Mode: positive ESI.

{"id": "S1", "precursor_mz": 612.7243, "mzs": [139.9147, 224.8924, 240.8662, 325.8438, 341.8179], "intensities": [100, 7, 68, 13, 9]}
Reads as inorganic or metal-containing ion. RT = 1.9 min

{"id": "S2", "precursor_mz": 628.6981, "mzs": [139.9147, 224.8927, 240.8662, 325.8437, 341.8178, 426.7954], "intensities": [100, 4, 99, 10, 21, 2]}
Reads as inorganic or metal-containing ion. RT = 1.9 min

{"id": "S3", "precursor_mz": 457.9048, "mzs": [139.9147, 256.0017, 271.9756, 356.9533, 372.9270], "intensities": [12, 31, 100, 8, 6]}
Reads as inorganic or metal-containing ion. RT = 1.9 min

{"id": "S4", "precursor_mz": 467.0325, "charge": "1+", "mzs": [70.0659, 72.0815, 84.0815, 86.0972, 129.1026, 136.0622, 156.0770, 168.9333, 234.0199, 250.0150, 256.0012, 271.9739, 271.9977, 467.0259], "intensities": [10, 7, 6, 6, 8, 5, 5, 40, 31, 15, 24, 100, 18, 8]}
Fragments with one fitting formula: 156.0770 C6H10N3O2+, 129.1026 C6H13N2O+, 86.0972 C5H12N+, 84.0815 C5H10N+, 72.0815 C4H10N+, 70.0659 C4H8N+. No confident formula. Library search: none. RT = 1.9 min

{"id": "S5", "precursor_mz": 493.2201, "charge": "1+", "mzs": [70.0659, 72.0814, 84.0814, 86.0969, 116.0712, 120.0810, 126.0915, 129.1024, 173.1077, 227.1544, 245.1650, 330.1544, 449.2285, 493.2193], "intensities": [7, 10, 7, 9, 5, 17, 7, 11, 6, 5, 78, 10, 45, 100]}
Fragments with one fitting formula: 173.1077 C11H13N2+, 129.1024 C6H13N2O+, 126.0915 C7H12NO+, 120.0810 C8H10N+, 116.0712 C5H10NO2+, 86.0969 C5H12N+, 84.0814 C5H10N+, 72.0814 C4H10N+, 70.0659 C4H8N+. Possible markers: 120.0810 (phenylalanine immonium). No confident formula. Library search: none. RT = 2.0 min

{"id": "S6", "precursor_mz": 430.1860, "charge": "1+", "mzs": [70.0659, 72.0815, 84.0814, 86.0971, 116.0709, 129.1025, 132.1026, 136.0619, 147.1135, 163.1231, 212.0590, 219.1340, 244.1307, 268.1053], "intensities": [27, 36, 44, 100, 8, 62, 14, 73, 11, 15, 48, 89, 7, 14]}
Fragments with one fitting formula: 163.1231 C10H15N2+, 147.1135 C6H15N2O2+, 136.0619 C5H6N5+, 132.1026 C6H14NO2+, 129.1025 C6H13N2O+, 116.0709 C5H10NO2+, 86.0971 C5H12N+, 84.0814 C5H10N+, 72.0815 C4H10N+, 70.0659 C4H8N+. Possible markers: 136.0619 (protonated adenine), 86.0971 (leucine or isoleucine immonium), 84.0814 (lysine or pipecolate immonium). No confident formula. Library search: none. RT = 2.3 min

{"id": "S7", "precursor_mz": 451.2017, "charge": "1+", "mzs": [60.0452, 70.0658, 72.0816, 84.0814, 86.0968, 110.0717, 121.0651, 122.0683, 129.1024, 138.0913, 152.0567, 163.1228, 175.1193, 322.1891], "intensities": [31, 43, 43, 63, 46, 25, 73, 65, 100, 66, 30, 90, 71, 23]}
Fragments with one fitting formula: 163.1228 C10H15N2+, 129.1024 C6H13N2O+, 121.0651 C8H9O+, 110.0717 C5H8N3+, 86.0968 C5H12N+, 84.0814 C5H10N+, 72.0816 C4H10N+, 70.0658 C4H8N+. Possible markers: 110.0717 (histidine immonium), 86.0968 (leucine or isoleucine immonium), 84.0814 (lysine or pipecolate immonium). No confident formula. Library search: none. RT = 2.3 min

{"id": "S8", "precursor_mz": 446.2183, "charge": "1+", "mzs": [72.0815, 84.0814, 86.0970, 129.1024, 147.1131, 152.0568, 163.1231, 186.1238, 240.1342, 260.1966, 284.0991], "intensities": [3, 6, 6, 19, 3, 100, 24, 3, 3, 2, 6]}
Fragments with one fitting formula: 163.1231 C10H15N2+, 129.1024 C6H13N2O+, 86.0970 C5H12N+, 84.0814 C5H10N+. Candidate ion formulas, none certain: C25H28N5O3+ (91% of fragment height). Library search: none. RT = 2.3 min

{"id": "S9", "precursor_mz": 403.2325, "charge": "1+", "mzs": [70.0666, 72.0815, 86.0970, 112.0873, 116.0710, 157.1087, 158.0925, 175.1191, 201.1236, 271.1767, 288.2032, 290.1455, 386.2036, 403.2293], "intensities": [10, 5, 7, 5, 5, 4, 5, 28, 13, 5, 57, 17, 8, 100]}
Tentatively Asp-Ile-Arg, CCC(C)C(NC(=O)C(N)CC(=O)O)C(=O)NC(CCCN=C(N)N)C(=O)O or a related isomer (C16H30N6O6, [M+H]+). Class: Polypeptides. RT = 2.3 min.
Fragment ions: 403.2293 C16H31N6O6+ (precursor); 386.2036 C16H28N5O6+ (NH3 lost); 290.1455 C10H20N5O5+; 288.2032 C12H26N5O3+; 271.1767 C12H23N4O3+; 201.1236 C9H17N2O3+; 175.1191 C6H15N4O2+; 158.0925 C6H12N3O2+; 157.1087 C6H13N4O+; 116.0710 C5H10NO2+; 112.0873 C5H10N3+; 86.0970 C5H12N+; 72.0815 C4H10N+

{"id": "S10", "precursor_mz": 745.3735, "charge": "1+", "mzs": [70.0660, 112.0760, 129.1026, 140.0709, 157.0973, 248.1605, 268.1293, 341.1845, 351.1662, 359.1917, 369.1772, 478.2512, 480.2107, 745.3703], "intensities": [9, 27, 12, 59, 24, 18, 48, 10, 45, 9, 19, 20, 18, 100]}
Fragments with one fitting formula: 157.0973 C7H13N2O2+, 140.0709 C7H10NO2+, 129.1026 C6H13N2O+, 112.0760 C6H10NO+. No confident formula. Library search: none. RT = 2.3 min

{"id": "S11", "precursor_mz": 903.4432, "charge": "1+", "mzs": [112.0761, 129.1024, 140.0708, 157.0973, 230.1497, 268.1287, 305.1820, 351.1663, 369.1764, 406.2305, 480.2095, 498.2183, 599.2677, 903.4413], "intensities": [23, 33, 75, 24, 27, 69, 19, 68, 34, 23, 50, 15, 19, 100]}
Fragments with one fitting formula: 157.0973 C7H13N2O2+, 140.0708 C7H10NO2+, 129.1024 C6H13N2O+, 112.0761 C6H10NO+. No confident formula. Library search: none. RT = 2.3 min

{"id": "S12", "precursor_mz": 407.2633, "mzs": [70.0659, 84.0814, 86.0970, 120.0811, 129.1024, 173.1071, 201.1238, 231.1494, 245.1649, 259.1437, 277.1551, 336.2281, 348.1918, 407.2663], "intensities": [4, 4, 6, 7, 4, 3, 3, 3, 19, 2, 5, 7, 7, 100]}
Fragments with one fitting formula: 173.1071 C11H13N2+, 129.1024 C6H13N2O+, 120.0811 C8H10N+, 86.0970 C5H12N+, 84.0814 C5H10N+, 70.0659 C4H8N+. Possible markers: 120.0811 (phenylalanine immonium), 86.0970 (leucine or isoleucine immonium), 84.0814 (lysine or pipecolate immonium). No confident formula. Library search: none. RT = 2.3 min

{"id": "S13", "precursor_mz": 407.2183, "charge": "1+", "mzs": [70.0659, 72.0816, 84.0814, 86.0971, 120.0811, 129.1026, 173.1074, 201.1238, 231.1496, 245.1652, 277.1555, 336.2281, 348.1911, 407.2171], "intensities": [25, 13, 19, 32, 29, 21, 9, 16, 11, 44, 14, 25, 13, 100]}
Neutral losses: C6H10O5 to 245.1652. Fragments with one fitting formula: 173.1074 C11H13N2+, 129.1026 C6H13N2O+, 120.0811 C8H10N+, 86.0971 C5H12N+, 84.0814 C5H10N+, 72.0816 C4H10N+, 70.0659 C4H8N+. Possible markers: 120.0811 (phenylalanine immonium), 86.0971 (leucine or isoleucine immonium), 84.0814 (lysine or pipecolate immonium). Candidate ion formulas, none certain: C21H31N2O6+ (82% of fragment height). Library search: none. RT = 2.3 min

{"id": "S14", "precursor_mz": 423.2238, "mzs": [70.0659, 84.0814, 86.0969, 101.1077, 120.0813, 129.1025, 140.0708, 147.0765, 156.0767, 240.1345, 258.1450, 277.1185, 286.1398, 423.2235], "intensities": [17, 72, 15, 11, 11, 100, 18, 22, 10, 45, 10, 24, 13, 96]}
Candidate ion formulas, none certain: C20H31N4O6+ (97% of fragment height). If right, neutral C20H30N4O6, [M+H]+. Under C20H31N4O6+: assigned ions: 286.1398 C12H20N3O5+, 277.1185 C14H17N2O4+, 258.1450 C11H20N3O4+, 240.1345 C11H18N3O3+, 156.0767 C6H10N3O2+, 147.0765 C5H11N2O3+, 140.0708 C7H10NO2+, 129.1025 C6H13N2O+, 120.0813 C8H10N+, 101.1077 C5H13N2+, 86.0969 C5H12N+, 84.0814 C5H10N+, 70.0659 C4H8N+. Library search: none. RT = 2.3 min

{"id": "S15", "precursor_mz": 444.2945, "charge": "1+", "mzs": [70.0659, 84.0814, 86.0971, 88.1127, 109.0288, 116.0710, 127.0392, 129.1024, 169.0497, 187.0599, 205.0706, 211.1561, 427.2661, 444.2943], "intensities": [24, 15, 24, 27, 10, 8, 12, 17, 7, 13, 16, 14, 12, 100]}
Fragments with one fitting formula: 129.1024 C6H13N2O+, 127.0392 C6H7O3+, 116.0710 C5H10NO2+, 109.0288 C6H5O2+, 88.1127 C5H14N+, 86.0971 C5H12N+, 84.0814 C5H10N+, 70.0659 C4H8N+. Possible markers: 86.0971 (leucine or isoleucine immonium), 84.0814 (lysine or pipecolate immonium), 70.0659 (proline immonium). Candidate ion formulas, none certain: C22H39N5NaO3+ (95% of fragment height). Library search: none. RT = 2.3 min

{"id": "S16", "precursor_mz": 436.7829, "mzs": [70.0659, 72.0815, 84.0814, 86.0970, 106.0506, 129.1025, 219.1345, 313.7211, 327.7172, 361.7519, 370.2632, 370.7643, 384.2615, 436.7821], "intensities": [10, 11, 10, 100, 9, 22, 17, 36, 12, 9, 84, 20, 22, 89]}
Fragments with one fitting formula: 129.1025 C6H13N2O+, 106.0506 C3H8NO3+, 86.0970 C5H12N+, 84.0814 C5H10N+, 72.0815 C4H10N+, 70.0659 C4H8N+. Possible markers: 86.0970 (leucine or isoleucine immonium). No confident formula. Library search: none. RT = 2.4 min

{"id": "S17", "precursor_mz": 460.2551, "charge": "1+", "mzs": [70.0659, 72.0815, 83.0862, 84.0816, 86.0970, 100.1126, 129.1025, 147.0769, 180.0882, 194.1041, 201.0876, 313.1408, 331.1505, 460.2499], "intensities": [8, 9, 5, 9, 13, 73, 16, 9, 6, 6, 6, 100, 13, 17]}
Fragments with one fitting formula: 147.0769 C5H11N2O3+, 129.1025 C6H13N2O+, 100.1126 C6H14N+, 86.0970 C5H12N+, 84.0816 C5H10N+, 83.0862 C6H11+, 72.0815 C4H10N+, 70.0659 C4H8N+. No confident formula. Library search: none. RT = 2.4 min

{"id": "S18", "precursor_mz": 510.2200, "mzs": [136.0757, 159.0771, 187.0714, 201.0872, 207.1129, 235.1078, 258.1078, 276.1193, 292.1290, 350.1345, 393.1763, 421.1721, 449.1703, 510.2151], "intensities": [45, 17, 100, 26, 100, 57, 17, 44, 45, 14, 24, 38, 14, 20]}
C22H32N5O9+; most likely C22H31N5O9 as [M+H]+. No structure assigned. RT = 2.4 min.
Fragment ions: 510.2151 C22H32N5O9+ (precursor); 421.1721 C19H25N4O7+ (C3H7NO2 lost); 393.1763 C18H25N4O6+; 350.1345 C16H20N3O6+; 292.1290 C14H18N3O4+; 276.1193 C10H18N3O6+; 258.1078 C10H16N3O5+; 235.1078 C12H15N2O3+; 207.1129 C11H15N2O2+; 201.0872 C8H13N2O4+; 187.0714 C7H11N2O4+; 159.0771 C6H11N2O3+; 136.0757 C8H10NO+

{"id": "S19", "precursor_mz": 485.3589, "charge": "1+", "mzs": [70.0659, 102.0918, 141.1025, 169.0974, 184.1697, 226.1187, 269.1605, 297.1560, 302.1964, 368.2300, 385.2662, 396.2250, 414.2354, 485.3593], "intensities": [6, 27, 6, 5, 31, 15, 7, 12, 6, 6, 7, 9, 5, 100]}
C26H49N2O6+; most likely C26H48N2O6 as [M+H]+. No structure assigned. RT = 2.4 min.
Ranked candidates for C26H48N2O6 [M+H]+: CC1(C)CC(OC(=O)CCC(=O)OC2CC(C)(C)N(CCO)C(C)(C)C2)CC(C)(C)N1CCO, p=0.19; CC(O)N1C(C)(C)CC(OC(=O)CCC(=O)OC2CC(C)(C)N(C(C)O)C(C)(C)C2)CC1(C)C, p=0.12; CCON1C(C)(C)CC(OC(=O)CCC(=O)OC2CC(C)(C)N(OCC)C(C)(C)C2)CC1(C)C, p=0.11; other, p=0.58
Fragment ions: 485.3593 C26H49N2O6+ (precursor); 368.2300 C19H32N2O5+•; 302.1964 C15H28NO5+; 184.1697 C11H22NO+; 169.0974 C8H13N2O2+; 141.1025 C7H13N2O+; 102.0918 C5H12NO+; 70.0659 C4H8N+

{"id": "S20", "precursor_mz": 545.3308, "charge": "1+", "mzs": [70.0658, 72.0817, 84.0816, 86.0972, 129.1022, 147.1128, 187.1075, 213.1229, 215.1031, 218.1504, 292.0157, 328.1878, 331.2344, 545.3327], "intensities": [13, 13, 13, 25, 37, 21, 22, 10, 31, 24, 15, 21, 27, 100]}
Fragments with one fitting formula: 147.1128 C6H15N2O2+, 129.1022 C6H13N2O+, 86.0972 C5H12N+, 84.0816 C5H10N+, 70.0658 C4H8N+. Possible markers: 86.0972 (leucine or isoleucine immonium), 84.0816 (lysine or pipecolate immonium), 70.0658 (proline immonium). No confident formula. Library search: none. RT = 2.4 min

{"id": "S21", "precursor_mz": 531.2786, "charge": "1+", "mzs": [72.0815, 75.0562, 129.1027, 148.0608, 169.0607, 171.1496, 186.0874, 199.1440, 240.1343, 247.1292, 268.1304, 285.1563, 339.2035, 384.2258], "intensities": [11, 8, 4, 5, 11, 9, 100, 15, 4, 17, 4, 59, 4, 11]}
Fragments with one fitting formula: 171.1496 C9H19N2O+, 169.0607 C7H9N2O3+, 148.0608 C5H10NO4+, 72.0815 C4H10N+. No confident formula. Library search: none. RT = 2.5 min

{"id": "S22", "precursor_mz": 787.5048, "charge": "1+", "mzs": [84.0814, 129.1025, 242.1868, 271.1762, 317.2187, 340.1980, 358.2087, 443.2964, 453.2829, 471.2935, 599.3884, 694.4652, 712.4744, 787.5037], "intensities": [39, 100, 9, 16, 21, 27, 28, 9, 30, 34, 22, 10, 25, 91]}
Neutral losses: C2H5NO2 to 712.4744. Fragments with one fitting formula: 129.1025 C6H13N2O+, 84.0814 C5H10N+. Possible markers: 84.0814 (lysine or pipecolate immonium). No confident formula. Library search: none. RT = 2.5 min

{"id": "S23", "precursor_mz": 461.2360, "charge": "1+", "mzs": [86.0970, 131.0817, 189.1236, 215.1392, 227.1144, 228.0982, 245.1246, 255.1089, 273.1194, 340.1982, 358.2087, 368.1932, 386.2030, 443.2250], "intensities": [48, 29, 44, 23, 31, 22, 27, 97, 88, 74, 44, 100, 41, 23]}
Neutral losses: H2O to 443.2250. Candidate ion formulas, none certain: C18H33N6O8+ (100% of fragment height). If right, neutral C18H32N6O8, [M+H]+. Under C18H33N6O8+: peaks explained: 443.2250 C18H31N6O7+, 386.2030 C16H28N5O6+, 368.1932 C16H26N5O5+, 358.2087 C15H28N5O5+, 273.1194 C10H17N4O5+, 245.1246 C9H17N4O4+, 228.0982 C9H14N3O4+, 227.1144 C9H15N4O3+, 215.1392 C10H19N2O3+, 189.1236 C8H17N2O3+, 131.0817 C5H11N2O2+, 86.0970 C5H12N+. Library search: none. RT = 2.5 min

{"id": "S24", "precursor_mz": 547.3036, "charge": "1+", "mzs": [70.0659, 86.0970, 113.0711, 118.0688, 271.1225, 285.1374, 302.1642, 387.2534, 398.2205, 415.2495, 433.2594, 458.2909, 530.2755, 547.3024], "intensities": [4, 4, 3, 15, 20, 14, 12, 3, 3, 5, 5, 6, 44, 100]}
Fragments with one fitting formula: 113.0711 C5H9N2O+, 86.0970 C5H12N+, 70.0659 C4H8N+. No confident formula. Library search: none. RT = 2.5 min

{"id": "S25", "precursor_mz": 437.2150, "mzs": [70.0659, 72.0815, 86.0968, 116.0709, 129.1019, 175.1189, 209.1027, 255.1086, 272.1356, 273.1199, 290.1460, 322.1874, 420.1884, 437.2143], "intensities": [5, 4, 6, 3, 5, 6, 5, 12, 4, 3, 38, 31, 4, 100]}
Tentatively Asp-Arg-Phe, NC(N)=NCCCC(NC(=O)C(N)CC(=O)O)C(=O)NC(Cc1ccccc1)C(=O)O or a related isomer (C19H28N6O6, [M+H]+). Class: Polypeptides. RT = 2.5 min.
Ranked candidates for C19H28N6O6 [M+H]+: Asp-Arg-Phe, NC(N)=NCCCC(NC(=O)C(N)CC(=O)O)C(=O)NC(Cc1ccccc1)C(=O)O, p=0.56; other, p=0.44
Fragment ions: 437.2143 C19H29N6O6+ (precursor); 420.1884 C19H26N5O6+ (NH3 lost); 322.1874 C15H24N5O3+; 290.1460 C10H20N5O5+; 273.1199 C10H17N4O5+; 272.1356 C10H18N5O4+; 255.1086 C10H15N4O4+; 175.1189 C6H15N4O2+; 129.1019 C6H13N2O+; 116.0709 C5H10NO2+; 86.0968 C5H12N+; 72.0815 C4H10N+; 70.0659 C4H8N+

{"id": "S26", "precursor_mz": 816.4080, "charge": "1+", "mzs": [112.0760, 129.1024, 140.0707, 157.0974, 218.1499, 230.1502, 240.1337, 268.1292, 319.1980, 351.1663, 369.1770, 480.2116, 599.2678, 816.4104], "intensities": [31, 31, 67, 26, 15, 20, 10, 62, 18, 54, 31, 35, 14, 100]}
Fragments with one fitting formula: 157.0974 C7H13N2O2+, 140.0707 C7H10NO2+, 129.1024 C6H13N2O+, 112.0760 C6H10NO+. No confident formula. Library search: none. RT = 2.5 min

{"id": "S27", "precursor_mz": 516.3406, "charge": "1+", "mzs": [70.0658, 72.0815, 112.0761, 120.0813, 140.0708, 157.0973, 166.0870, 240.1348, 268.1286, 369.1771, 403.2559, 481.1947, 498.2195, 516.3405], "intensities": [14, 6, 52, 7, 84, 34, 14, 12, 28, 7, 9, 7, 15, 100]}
Fragments with one fitting formula: 166.0870 C9H12NO2+, 157.0973 C7H13N2O2+, 140.0708 C7H10NO2+, 120.0813 C8H10N+, 112.0761 C6H10NO+, 72.0815 C4H10N+, 70.0658 C4H8N+. Possible markers: 70.0658 (proline immonium). No confident formula. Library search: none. RT = 2.5 min

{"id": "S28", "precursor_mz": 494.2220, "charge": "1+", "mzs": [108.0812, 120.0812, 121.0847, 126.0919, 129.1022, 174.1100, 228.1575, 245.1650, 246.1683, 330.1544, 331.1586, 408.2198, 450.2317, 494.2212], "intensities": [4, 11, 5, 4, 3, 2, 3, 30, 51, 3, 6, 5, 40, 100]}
Neutral losses: CO2 to 450.2317. Fragments with one fitting formula: 129.1022 C6H13N2O+, 126.0919 C7H12NO+, 120.0812 C8H10N+, 108.0812 C7H10N+. Possible markers: 120.0812 (phenylalanine immonium). Candidate ion formulas, none certain: C26H32N5O3S+ (85% of fragment height). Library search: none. RT = 2.6 min

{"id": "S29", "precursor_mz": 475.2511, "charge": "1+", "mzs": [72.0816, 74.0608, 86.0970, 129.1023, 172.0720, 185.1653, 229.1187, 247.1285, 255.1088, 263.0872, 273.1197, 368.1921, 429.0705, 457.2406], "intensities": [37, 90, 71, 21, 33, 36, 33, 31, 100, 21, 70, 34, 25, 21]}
Neutral losses: H2O to 457.2406. Fragments with one fitting formula: 172.0720 C6H10N3O3+, 129.1023 C6H13N2O+, 86.0970 C5H12N+, 74.0608 C3H8NO+, 72.0816 C4H10N+. Possible markers: 86.0970 (leucine or isoleucine immonium). Candidate ion formulas, none certain: C19H35N6O8+ (96% of fragment height). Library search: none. RT = 2.6 min

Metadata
Species named by the depositors: Viridiplantae
MS platform: Orbitrap Fusion
Run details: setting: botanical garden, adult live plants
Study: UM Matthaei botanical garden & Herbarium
